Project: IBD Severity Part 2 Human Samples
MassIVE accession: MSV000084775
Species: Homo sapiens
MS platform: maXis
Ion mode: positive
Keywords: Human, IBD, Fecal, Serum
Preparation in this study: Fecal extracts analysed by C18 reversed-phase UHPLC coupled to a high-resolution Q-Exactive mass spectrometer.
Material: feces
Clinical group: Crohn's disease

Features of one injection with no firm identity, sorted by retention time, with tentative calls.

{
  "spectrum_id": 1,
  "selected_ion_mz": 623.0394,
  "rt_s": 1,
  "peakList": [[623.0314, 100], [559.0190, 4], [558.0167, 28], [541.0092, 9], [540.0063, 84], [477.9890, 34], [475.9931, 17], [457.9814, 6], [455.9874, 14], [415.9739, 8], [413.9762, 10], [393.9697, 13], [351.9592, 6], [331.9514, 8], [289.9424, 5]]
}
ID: Likely inorganic or metal-containing ion. A better scan would help confirm this.

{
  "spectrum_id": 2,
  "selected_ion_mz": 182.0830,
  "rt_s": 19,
  "peakList": [[136.0748, 13, "C8H10NO+ (loss of CH2O2)"], [123.0422, 5, "C7H7O2+ (loss of C2H5NO)"], [119.0489, 18, "C8H7O+ (loss of CH5NO2)"], [117.0571, 4], [109.0651, 5, "C7H9O+ (loss of C2H3NO2)"], [107.0489, 29, "C7H7O+ (loss of C2H5NO2)"], [105.0431, 5], [95.0488, 28, "C6H7O+ (loss of C3H5NO2)"], [92.0562, 4], [91.0534, 100, "C7H7+ (loss of C2H5NO3)"], [77.0382, 9, "C6H5+"], [65.0381, 4, "C5H5+"]]
}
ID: [M+H]+ of C9H11NO3; best candidate, uncertain: Tyrosine, NC(Cc1ccc(O)cc1)C(=O)O. Class: Carboxylic acids and derivatives.
Ranked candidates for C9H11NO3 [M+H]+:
Tyrosine, NC(Cc1ccc(O)cc1)C(=O)O: 63%
something else: 37%

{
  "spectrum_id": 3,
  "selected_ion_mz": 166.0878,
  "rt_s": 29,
  "peakList": [[121.0860, 2], [120.0800, 31, "C8H10N+ (loss of CH2O2)"], [119.0725, 2], [118.0643, 3], [105.0436, 9], [104.0567, 10], [103.0536, 100, "C8H7+ (loss of CH5NO2)"], [102.0457, 5], [95.0482, 11, "C6H7O+ (loss of C3H5NO)"], [93.0696, 6, "C7H9+ (loss of C2H3NO2)"], [91.0538, 25, "C7H7+ (loss of C2H5NO2)"], [84.9597, 3], [81.0332, 2], [79.0539, 7, "C6H7+ (loss of C3H5NO2)"], [77.0382, 34, "C6H5+ (loss of C3H7NO2)"]]
}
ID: [M+H]+ of C9H11NO2; best candidate, uncertain: Phenylalanine, NC(Cc1ccccc1)C(=O)O.
Ranked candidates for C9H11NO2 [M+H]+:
Phenylalanine, NC(Cc1ccccc1)C(=O)O: 67%
something else: 33%

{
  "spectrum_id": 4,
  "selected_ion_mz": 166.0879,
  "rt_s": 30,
  "peakList": [[121.0822, 3], [120.0799, 32, "C8H10N+ (loss of CH2O2)"], [119.0715, 3], [118.0641, 3], [105.0439, 10], [104.0570, 9], [103.0536, 100, "C8H7+ (loss of CH5NO2)"], [102.0445, 3], [95.0486, 9, "C6H7O+ (loss of C3H5NO)"], [93.0690, 5, "C7H9+ (loss of C2H3NO2)"], [91.0535, 23, "C7H7+ (loss of C2H5NO2)"], [79.0541, 10, "C6H7+ (loss of C3H5NO2)"], [77.0382, 28, "C6H5+ (loss of C3H7NO2)"]]
}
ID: [M+H]+ of C9H11NO2; best candidate, uncertain: Phenylalanine, NC(Cc1ccccc1)C(=O)O.
Ranked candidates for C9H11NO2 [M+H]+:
Phenylalanine, NC(Cc1ccccc1)C(=O)O: 67%
something else: 33%

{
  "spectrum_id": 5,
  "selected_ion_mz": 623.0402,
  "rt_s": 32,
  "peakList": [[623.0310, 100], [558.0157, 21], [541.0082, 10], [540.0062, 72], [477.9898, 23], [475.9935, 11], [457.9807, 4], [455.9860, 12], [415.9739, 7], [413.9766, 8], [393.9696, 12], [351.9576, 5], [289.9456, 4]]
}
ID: Likely inorganic or metal-containing ion. A better scan would help confirm this.

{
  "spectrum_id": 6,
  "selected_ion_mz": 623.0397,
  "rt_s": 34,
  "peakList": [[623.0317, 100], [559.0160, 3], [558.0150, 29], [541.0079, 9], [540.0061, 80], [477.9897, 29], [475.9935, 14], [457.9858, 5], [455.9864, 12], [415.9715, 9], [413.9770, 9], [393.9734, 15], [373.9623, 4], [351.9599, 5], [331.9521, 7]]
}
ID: Likely inorganic or metal-containing ion. A better scan would help confirm this.

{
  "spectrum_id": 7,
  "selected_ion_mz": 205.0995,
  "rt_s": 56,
  "peakList": [[170.0610, 7, "C11H8NO+ (loss of H2O + NH3)"], [159.0902, 5, "C10H11N2+ (loss of CH2O2)"], [155.0605, 6, "C10H7N2+ (loss of CH6O2)"], [146.0593, 20, "C9H8NO+ (loss of C2H5NO)"], [144.0795, 16, "C10H10N+ (loss of CH3NO2)"], [143.0727, 41], [142.0653, 25, "C10H8N+ (loss of CH5NO2)"], [132.0800, 21, "C9H10N+ (loss of C2H3NO2)"], [130.0647, 27, "C9H8N+ (loss of C2H5NO2)"], [128.0501, 5, "C9H6N+ (loss of C2H7NO2)"], [119.0687, 8], [118.0643, 100, "C8H8N+ (loss of C3H5NO2)"], [117.0563, 30], [116.0538, 8], [115.0532, 50, "C9H7+ (loss of C2H6N2O2)"], [103.0541, 6, "C8H7+"], [91.0533, 34, "C7H7+"]]
}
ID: [M+H]+ of C11H12N2O2; best candidate, uncertain: Tryptophan, NC(Cc1c[nH]c2ccccc12)C(=O)O.
Ranked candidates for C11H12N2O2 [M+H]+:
Tryptophan, NC(Cc1c[nH]c2ccccc12)C(=O)O: 51%
something else: 49%

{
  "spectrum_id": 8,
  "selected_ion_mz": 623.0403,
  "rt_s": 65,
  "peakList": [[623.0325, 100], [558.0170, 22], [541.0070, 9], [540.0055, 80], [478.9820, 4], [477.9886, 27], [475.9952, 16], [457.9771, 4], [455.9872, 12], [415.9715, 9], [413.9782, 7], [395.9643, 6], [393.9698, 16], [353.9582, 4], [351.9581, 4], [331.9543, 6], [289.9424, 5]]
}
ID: Likely inorganic or metal-containing ion. A better scan would help confirm this.

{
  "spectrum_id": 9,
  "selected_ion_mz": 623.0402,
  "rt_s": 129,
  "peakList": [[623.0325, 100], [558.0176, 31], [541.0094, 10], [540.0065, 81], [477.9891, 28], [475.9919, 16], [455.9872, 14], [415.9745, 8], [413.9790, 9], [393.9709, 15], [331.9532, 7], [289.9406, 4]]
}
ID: Likely inorganic or metal-containing ion. A better scan would help confirm this.

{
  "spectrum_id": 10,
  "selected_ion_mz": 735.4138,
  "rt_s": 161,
  "peakList": [[689.3045, 5], [669.6199, 5], [664.3801, 7], [567.3168, 6], [462.2761, 8], [372.1938, 22], [371.1917, 100], [367.2301, 5], [366.2181, 6], [365.2179, 12], [337.2210, 9], [294.1734, 5, "C10H24N5O5+"], [274.1419, 8], [266.1515, 13], [169.0958, 5, "C8H13N2O2+"], [126.0540, 6, "C6H8NO2+"], [70.0635, 8, "C4H8N+"]]
}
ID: Ion C34H55N8O10+, likely [M+H]+ of C34H54N8O10; structure open. Class: Polypeptides.
Ranked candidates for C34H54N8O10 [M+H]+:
CC(N)C(=O)N1CCCC1C(=O)N1CCCC1C(=O)NC(C(=O)N1CCCC1C(=O)N1CCCC1C(=O)NC(C)C(=O)NC(CO)C(=O)O)C(C)C (in silico): 14%
something else: 86%

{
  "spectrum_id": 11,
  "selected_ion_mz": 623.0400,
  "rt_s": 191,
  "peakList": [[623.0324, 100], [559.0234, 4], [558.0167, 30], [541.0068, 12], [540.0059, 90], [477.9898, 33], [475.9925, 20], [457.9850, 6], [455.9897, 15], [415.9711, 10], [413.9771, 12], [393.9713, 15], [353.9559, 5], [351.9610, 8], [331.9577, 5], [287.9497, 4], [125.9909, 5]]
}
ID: Likely inorganic or metal-containing ion. A better scan would help confirm this.

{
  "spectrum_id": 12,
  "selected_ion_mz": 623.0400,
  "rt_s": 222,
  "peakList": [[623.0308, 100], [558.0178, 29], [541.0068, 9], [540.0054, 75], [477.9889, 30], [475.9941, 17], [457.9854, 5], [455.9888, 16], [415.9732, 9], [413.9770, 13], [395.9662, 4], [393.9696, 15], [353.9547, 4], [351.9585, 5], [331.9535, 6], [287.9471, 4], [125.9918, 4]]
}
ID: Likely inorganic or metal-containing ion. A better scan would help confirm this.

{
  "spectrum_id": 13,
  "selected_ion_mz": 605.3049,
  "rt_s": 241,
  "peakList": [[484.2544, 4], [483.2353, 6], [482.2328, 13, "C31H32NO4+"], [481.2205, 3], [480.2072, 8, "C26H30N3O6+"], [465.2233, 6, "C28H33O6+"], [464.2134, 9, "C26H30N3O5+"], [422.2481, 5], [360.1614, 15], [359.1591, 100], [359.0411, 4], [358.1565, 13], [343.1591, 4, "C14H23N4O6+"], [331.1624, 9], [224.0774, 3], [214.1165, 6, "C9H16N3O3+"], [199.1823, 4], [120.0806, 4, "C8H10N+"]]
}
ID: Best ion formula, uncertain: C33H41N4O7+. A better scan would help confirm this.

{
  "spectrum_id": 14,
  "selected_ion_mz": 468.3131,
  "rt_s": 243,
  "peakList": [[424.3133, 5, "C23H42N3O4+ (loss of CO2)"], [423.3024, 14], [422.2981, 35, "C23H40N3O4+ (loss of CH2O2)"], [249.2194, 3], [232.9306, 3], [199.1806, 4], [194.9391, 3], [189.1100, 5, "C9H17O4+"], [180.1035, 5], [156.0764, 68, "C6H10N3O2+"], [155.1037, 5], [125.1014, 3], [112.0865, 5, "C5H10N3+"], [111.0731, 7], [110.0708, 100, "C5H8N3+"], [109.1019, 6, "C8H13+"], [95.0607, 6, "C5H7N2+"], [83.0599, 6, "C4H7N2+"]]
}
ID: Best ion formula, uncertain: C24H42N3O6+. A better scan would help confirm this.
Ranked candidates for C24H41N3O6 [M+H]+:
O=C(O)CCCCCCCCCCCCCCCC(O)C(=O)NC(Cc1cnc[nH]1)C(=O)O (in silico): 7%
CCCCCCCCC1OOC(CCCCCCCC(=O)NC(Cc2cnc[nH]2)C(=O)O)O1 (in silico): 3%
something else: 90%

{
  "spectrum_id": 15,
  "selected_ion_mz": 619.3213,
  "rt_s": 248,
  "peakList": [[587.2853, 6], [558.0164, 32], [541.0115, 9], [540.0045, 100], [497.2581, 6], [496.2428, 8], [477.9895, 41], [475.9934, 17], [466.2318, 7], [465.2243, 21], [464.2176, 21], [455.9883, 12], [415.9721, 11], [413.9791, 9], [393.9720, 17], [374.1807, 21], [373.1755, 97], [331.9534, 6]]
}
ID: Ion C34H43N4O7+, likely [M+H]+ of C34H42N4O7; structure open. Some main peaks are unassigned, so the spectrum may be mixed.

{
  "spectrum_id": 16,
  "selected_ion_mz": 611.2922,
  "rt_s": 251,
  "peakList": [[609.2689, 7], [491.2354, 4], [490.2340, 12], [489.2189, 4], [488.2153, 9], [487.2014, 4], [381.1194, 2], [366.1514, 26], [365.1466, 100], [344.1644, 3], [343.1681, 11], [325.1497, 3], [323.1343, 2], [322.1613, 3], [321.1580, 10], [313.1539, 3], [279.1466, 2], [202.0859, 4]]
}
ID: [M+Na]+ of C33H40N4O6; best candidate, uncertain: C=CC1=C(C)C(CC2=NC(=Cc3[nH]c(CC4NC(=O)C(C)=C4CC)c(C)c3CCC(=O)O)C(CCC(=O)O)=C2C)NC1=O. Class: Tetrapyrroles and derivatives. This ion alone may not settle the call.

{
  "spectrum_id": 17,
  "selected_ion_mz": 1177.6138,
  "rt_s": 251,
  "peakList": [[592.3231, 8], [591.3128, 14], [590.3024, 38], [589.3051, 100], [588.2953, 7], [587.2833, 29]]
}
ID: Best ion formula, uncertain: C66H81N8O12+. This ion alone may not settle the call. Some main peaks are unassigned, so the spectrum may be mixed.

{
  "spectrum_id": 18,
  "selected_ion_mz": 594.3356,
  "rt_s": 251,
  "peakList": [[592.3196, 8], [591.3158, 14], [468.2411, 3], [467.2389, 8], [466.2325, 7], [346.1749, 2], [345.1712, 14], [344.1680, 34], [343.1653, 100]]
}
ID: Best ion formula, uncertain: C33H45N4O6+. What was isolated is the M+1 isotope of that ion.

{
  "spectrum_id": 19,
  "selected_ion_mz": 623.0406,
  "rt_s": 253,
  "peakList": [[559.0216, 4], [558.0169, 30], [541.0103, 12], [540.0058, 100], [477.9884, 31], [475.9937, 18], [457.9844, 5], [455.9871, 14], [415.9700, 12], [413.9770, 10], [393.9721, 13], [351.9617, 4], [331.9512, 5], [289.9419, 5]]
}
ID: Likely inorganic or metal-containing ion. A better scan would help confirm this.

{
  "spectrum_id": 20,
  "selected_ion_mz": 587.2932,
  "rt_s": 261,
  "peakList": [[587.2893, 6, "C33H39N4O6+ (precursor)"], [558.0195, 14], [465.2557, 5], [464.2075, 6], [463.2083, 14, "C28H31O6+"], [462.2021, 19], [420.2113, 5], [419.2194, 6], [407.0398, 5], [404.1992, 11], [345.1836, 6, "C24H25O2+"], [344.1692, 14], [343.1646, 100], [333.9588, 5], [298.1268, 6, "C14H20NO6+"], [243.1427, 5, "C10H19N4O3+"], [86.0958, 5, "C5H12N+"]]
}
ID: Ion C33H39N4O6+, likely [M+H]+ of C33H38N4O6; structure open. Class: Tetrapyrroles and derivatives. A better scan would help confirm this.
Ranked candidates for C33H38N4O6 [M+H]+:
C=CC1=C(C)C(Cc2[nH]c(C=c3[nH]c(=CC4=NC(=O)C(C)C4=CC)c(C)c3CCC(=O)O)c(CCC(=O)O)c2C)NC1=O: 30%
something else: 70%

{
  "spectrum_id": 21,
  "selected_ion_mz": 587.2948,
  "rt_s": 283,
  "peakList": [[465.2212, 7], [464.2147, 41], [463.2089, 88, "C28H31O6+"], [462.2025, 100], [445.2000, 10, "C28H29O5+"], [420.2199, 6], [419.2198, 19], [405.2000, 8], [404.1963, 24], [403.1880, 10], [390.1820, 14], [361.2094, 5], [360.2072, 18], [346.1902, 12, "C22H24N3O+"], [344.1769, 10], [343.1667, 6], [331.1676, 5, "C23H23O2+"], [297.1236, 7]]
}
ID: Best ion formula, uncertain: C33H39N4O6+.
Ranked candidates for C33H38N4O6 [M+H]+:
C=CC1=C(C)C(=O)NC1=CC1=NC(=Cc2[nH]c(CC3NC(=O)C(CC)=C3C)c(C)c2CCC(=O)O)C(CCC(=O)O)=C1C (in silico): 10%
something else: 90%

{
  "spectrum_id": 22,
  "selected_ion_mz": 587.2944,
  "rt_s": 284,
  "peakList": [[587.2857, 19, "C33H39N4O6+ (precursor)"], [465.2184, 9], [464.2128, 38], [463.2081, 98, "C28H31O6+"], [462.2021, 100], [445.2009, 10], [419.2191, 20], [405.2014, 9], [404.1973, 28], [403.1882, 11], [391.1871, 5], [390.1798, 18], [361.2101, 6], [360.2073, 27], [346.1931, 15], [344.1745, 13, "C22H22N3O+"], [331.1681, 8, "C23H23O2+"], [297.1240, 7]]
}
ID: Best ion formula, uncertain: C33H39N4O6+.
Ranked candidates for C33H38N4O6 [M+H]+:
C=CC1=C(C)C(=O)NC1=CC1=NC(=Cc2[nH]c(CC3NC(=O)C(CC)=C3C)c(C)c2CCC(=O)O)C(CCC(=O)O)=C1C (in silico): 10%
something else: 90%

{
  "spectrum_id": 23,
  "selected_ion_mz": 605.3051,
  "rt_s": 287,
  "peakList": [[585.2654, 3], [482.2320, 5, "C31H32NO4+"], [478.1972, 4], [358.1478, 4], [357.1451, 9], [301.1515, 3], [299.1400, 4], [297.1306, 3], [291.1687, 11, "C16H23N2O3+"], [289.1552, 12], [273.1592, 13], [271.1435, 12], [255.1150, 3], [180.1024, 3], [174.0904, 6, "C11H12NO+"], [167.0884, 11], [166.0860, 100, "C9H12NO2+"], [148.0740, 20, "C9H10NO+"]]
}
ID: Ion C33H41N4O7+, likely [M+H]+ of C33H40N4O7; structure open. Class: Tetrapyrroles and derivatives.

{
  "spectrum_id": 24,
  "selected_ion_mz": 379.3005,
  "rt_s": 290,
  "peakList": [[361.2827, 42, "C22H37N2O2+ (loss of H2O)"], [344.2568, 84, "C22H34NO2+ (loss of H2O + NH3)"], [273.1863, 41], [245.1912, 48, "C17H25O+"], [175.1108, 34, "C12H15O+"], [175.0750, 68, "C11H11O2+"], [171.1159, 47, "C13H15+"], [163.0748, 67, "C10H11O2+"], [161.0965, 54, "C11H13O+"], [157.1019, 35, "C12H13+"], [151.0754, 37, "C9H11O2+"], [147.0794, 100, "C10H11O+"], [135.0808, 36, "C9H11O+"], [129.0697, 56, "C10H9+"], [119.0846, 37, "C9H11+"], [81.0693, 57, "C6H9+"], [72.0801, 38, "C4H10N+"], [67.0546, 31, "C5H7+"]]
}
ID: Best ion formula, uncertain: C22H39N2O3+. A better scan would help confirm this.

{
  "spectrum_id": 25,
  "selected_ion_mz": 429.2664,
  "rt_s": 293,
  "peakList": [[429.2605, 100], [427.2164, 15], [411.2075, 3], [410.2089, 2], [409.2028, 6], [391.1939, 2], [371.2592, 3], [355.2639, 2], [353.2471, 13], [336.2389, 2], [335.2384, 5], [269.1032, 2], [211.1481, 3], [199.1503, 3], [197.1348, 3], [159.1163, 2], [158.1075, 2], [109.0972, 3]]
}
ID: Best ion formula, uncertain: C24H38NaO5+. A better scan would help confirm this.
